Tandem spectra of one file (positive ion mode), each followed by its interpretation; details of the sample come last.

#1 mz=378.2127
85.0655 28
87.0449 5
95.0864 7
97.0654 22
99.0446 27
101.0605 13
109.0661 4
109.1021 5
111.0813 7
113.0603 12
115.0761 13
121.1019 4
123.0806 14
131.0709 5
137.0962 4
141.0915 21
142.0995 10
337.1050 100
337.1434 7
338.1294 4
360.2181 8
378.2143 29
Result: Best ion formula, uncertain: C17H32NO8+. Elutes at 5.0 min.
Structure candidates for C17H28O8 [M+NH4]+, most likely first: C(OCC(COCC1CO1)(COCC1CO1)COCC1CO1)C1CO1 (0.23) | other (0.77)

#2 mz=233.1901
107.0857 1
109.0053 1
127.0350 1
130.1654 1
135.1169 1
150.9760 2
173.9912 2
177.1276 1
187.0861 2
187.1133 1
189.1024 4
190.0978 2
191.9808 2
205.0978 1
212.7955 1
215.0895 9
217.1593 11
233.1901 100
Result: Likely formula C16H24O ([M+H]+, ion C16H25O+). Elutes at 5.3 min.

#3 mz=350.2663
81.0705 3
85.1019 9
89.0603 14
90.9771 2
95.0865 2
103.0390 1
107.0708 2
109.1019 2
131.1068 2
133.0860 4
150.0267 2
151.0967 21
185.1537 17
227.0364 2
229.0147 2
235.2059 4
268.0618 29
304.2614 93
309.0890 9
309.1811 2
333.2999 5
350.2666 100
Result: Neutral losses: CH2O2 to 304.2614. Elutes at 5.5 min.

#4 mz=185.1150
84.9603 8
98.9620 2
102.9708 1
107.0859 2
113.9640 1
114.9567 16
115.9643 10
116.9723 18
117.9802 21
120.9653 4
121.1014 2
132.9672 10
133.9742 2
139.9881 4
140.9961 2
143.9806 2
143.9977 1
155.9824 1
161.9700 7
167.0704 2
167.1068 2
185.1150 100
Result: Reads as inorganic or metal-containing ion. Elutes at 5.3 min.

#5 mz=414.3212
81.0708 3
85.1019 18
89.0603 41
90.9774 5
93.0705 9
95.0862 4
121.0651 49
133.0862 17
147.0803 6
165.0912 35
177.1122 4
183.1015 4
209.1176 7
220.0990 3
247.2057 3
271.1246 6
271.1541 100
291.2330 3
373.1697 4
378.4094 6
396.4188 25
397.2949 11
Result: Likely formula C23H40O5 ([M+NH4]+, ion C23H44NO5+). Elutes at 5.4 min.
Structure candidates for C23H40O5 [M+NH4]+, most likely first: CCCCCCC(C)(C)c1ccc(OCCOCCOCCOCCO)cc1 (0.30) | other (0.70)

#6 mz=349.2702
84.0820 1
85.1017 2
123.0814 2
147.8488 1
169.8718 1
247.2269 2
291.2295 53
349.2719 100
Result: Candidate ion formulas, none certain: C17H37N2O5+ (score 0.24, explains 77%). Elutes at 5.3 min.

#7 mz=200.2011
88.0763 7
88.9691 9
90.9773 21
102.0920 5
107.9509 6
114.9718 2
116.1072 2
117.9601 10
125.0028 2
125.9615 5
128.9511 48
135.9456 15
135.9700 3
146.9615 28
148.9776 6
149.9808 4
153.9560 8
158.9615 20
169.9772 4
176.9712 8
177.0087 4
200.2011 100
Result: Best ion formula, uncertain: C12H26NO+. Some main peaks are unassigned, so the spectrum may be mixed. Elutes at 5.1 min.

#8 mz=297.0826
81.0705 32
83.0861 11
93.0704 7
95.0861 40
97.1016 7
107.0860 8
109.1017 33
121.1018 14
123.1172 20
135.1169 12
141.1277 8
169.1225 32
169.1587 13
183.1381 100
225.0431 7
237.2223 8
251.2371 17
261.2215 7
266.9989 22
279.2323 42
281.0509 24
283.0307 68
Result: Unassigned. Elutes at 5.4 min.

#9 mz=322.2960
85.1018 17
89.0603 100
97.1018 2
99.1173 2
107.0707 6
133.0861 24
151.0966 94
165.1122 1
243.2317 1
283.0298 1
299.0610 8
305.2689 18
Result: [M+NH4]+ of C17H36O4; a weak lead is 2-[2-(2-undecoxyethoxy)ethoxy]ethanol, CCCCCCCCCCCOCCOCCOCCO or something close to it. Elutes at 5.4 min.
Structure candidates for C17H36O4 [M+NH4]+, most likely first: 2-[2-(2-undecoxyethoxy)ethoxy]ethanol, CCCCCCCCCCCOCCOCCOCCO (0.69) | 2-[2-[2-(9-methyldecoxy)ethoxy]ethoxy]ethanol, CC(C)CCCCCCCCOCCOCCOCCO (0.07) | other (0.24)

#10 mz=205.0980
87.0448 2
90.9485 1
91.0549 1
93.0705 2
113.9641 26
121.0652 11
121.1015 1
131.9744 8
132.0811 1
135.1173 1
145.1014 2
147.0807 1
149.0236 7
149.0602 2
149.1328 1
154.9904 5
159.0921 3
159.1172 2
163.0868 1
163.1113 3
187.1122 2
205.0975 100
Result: Neutral losses: CH2O2 to 159.0921. Elutes at 5.3 min.

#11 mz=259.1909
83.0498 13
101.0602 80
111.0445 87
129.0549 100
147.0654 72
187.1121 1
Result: [M+H]+ of C14H26O4; probably Mono(2-ethylhexyl) adipate, CCCCC(CC)COC(=O)CCCCC(=O)O or a near isomer. Elutes at 5.1 min.
Structure candidates for C14H26O4 [M+H]+, most likely first: Mono(2-ethylhexyl) adipate, CCCCC(CC)COC(=O)CCCCC(=O)O (0.40) | Diisobutyl adipate, CC(C)COC(=O)CCCCC(=O)OCC(C)C (0.04) | other (0.56)

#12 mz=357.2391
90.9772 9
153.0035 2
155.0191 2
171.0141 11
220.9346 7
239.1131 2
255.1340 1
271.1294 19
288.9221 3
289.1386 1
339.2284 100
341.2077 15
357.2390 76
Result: Candidate ion formulas, none certain: C18H33N2O5+ (score 0.92, explains 54%). The first would be C18H32N2O5 as [M+H]+. Neutral losses: H2O to 339.2284. Elutes at 5.0 min.

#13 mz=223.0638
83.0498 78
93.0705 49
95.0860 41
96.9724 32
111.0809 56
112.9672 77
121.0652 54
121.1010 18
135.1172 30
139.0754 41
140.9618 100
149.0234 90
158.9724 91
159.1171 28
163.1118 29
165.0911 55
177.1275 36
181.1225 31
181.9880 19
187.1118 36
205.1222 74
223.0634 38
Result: Unknown. Elutes at 5.4 min.

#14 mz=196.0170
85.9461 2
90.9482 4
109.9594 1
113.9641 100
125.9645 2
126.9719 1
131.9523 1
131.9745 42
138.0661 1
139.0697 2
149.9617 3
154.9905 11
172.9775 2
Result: Reads as inorganic or metal-containing ion. Elutes at 5.3 min.

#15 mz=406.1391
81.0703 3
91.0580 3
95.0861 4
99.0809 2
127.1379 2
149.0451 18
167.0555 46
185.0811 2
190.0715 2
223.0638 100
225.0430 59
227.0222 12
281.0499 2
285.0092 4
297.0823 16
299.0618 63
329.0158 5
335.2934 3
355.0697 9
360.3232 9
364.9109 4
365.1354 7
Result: Reads as siloxane background ion. Elutes at 5.4 min.

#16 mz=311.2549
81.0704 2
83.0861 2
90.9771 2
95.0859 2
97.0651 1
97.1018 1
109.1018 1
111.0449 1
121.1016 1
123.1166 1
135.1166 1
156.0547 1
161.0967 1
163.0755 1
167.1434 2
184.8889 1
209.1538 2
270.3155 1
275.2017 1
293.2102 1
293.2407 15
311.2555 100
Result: Not annotated. Elutes at 5.5 min.

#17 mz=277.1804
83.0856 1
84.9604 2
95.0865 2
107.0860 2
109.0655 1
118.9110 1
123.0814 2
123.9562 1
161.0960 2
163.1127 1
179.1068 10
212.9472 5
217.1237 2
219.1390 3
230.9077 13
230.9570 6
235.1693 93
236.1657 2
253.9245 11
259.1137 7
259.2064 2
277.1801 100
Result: Likely formula C17H24O3 ([M+H]+, ion C17H25O3+). Elutes at 5.3 min.
Structure candidates for C17H24O3 [M+H]+, most likely first: (3,6-ditert-butyl-2-formylphenyl) acetate, CC(=O)Oc1c(C(C)(C)C)ccc(C(C)(C)C)c1C=O (0.09) | (2,6-ditert-butyl-4-formylphenyl) acetate, CC(=O)Oc1c(C(C)(C)C)cc(C=O)cc1C(C)(C)C (0.04) | CC(=O)OC=C1C=C(C(C)(C)C)C(=O)C(C(C)(C)C)=C1 (0.03) | other (0.84)

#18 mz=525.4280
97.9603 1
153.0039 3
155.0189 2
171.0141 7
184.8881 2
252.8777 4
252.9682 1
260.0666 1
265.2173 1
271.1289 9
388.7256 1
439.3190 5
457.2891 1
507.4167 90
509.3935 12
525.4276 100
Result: Candidate ion formulas, none certain: C30H57N2O5+ (score 0.46, explains 47%). Elutes at 5.5 min.

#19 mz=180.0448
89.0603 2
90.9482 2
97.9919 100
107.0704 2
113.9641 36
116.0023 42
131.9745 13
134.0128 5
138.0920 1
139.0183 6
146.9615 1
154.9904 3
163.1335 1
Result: Likely calcium adduct ion: CaC6H10N3O+. Elutes at 4.9 min.

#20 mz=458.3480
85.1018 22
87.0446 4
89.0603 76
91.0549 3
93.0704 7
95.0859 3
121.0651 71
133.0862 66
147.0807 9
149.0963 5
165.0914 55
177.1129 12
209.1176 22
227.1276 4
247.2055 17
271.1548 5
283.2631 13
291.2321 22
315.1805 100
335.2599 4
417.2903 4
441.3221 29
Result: [M+NH4]+ of C25H44O6; a weak lead is CCCCCCCCCc1ccc(OCCOCCOCCOCCOCCO)cc1 or something close to it. Elutes at 5.4 min.
Structure candidates for C25H44O6 [M+NH4]+, most likely first: CCCCCCC(C)(C)c1ccc(OCCOCCOCCOCCOCCO)cc1 (0.28) | CCCCCCCCCc1ccc(OCCOCCOCCOCCOCCO)cc1 (0.14) | other (0.58)

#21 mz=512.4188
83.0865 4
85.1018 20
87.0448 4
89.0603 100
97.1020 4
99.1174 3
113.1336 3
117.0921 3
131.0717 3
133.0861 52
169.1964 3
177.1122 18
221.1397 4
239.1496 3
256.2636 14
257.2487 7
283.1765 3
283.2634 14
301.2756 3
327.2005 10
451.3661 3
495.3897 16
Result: [M+NH4]+ of C26H54O8; a weak lead is Dodecylheptaglycol, CCCCCCCCCCCCOCCOCCOCCOCCOCCOCCOCCO or something close to it. Elutes at 5.5 min.
Structure candidates for C26H54O8 [M+NH4]+, most likely first: Dodecylheptaglycol, CCCCCCCCCCCCOCCOCCOCCOCCOCCOCCOCCO (0.69) | other (0.31)

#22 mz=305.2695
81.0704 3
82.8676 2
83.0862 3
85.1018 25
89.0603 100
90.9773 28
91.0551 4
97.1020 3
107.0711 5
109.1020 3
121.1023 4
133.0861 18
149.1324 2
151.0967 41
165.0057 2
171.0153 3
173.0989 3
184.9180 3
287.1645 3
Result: [M+H]+ of C17H36O4; a weak lead is 2-[2-(2-undecoxyethoxy)ethoxy]ethanol, CCCCCCCCCCCOCCOCCOCCO or something close to it. Elutes at 5.4 min.
Structure candidates for C17H36O4 [M+H]+, most likely first: 2-[2-(2-undecoxyethoxy)ethoxy]ethanol, CCCCCCCCCCCOCCOCCOCCO (0.62) | 2-[2-[2-(8-methyldecoxy)ethoxy]ethoxy]ethanol, CCC(C)CCCCCCCOCCOCCOCCO (0.04) | 2-[2-[2-(2-methyldecoxy)ethoxy]ethoxy]ethanol, CCCCCCCCC(C)COCCOCCOCCO (0.03) | other (0.31)

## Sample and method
Acquired on: Q Exactive
Study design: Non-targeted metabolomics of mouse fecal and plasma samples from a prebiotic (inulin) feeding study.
Sample: run type: blank
Project: Plasma and Fecal Samples
MassIVE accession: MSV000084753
